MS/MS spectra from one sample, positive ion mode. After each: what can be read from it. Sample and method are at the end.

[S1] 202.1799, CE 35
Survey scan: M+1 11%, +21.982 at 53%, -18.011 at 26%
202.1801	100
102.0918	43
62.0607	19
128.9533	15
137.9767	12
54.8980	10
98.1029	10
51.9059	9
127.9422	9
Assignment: Likely 4-Hydroxy-1-(2-hydroxyethyl)-2,2,6,6-tetramethylpiperidine, CC1(C)CC(O)CC(C)(C)N1CCO (C11H23NO2, [M+H]+). RT = 232 s

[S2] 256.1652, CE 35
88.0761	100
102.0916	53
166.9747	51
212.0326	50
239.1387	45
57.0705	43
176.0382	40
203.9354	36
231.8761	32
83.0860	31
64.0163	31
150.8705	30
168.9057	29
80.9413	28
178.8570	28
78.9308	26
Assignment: Mass differences fit NH3 to 239.1387. Best ion formula, uncertain: C12H22N3O3+. The spectrum may be mixed. RT = 234 s

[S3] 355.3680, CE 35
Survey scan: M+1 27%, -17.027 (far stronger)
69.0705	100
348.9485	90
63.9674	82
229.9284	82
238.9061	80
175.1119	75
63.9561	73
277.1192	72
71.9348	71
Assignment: The ion is C22H47N2O+. This ion alone may not settle the call. Some main peaks are unassigned, so the spectrum may be mixed. RT = 234 s

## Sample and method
Mass spectrometer: Q Exactive
Run type: blank
Method: HILIC positive mode DDA
Data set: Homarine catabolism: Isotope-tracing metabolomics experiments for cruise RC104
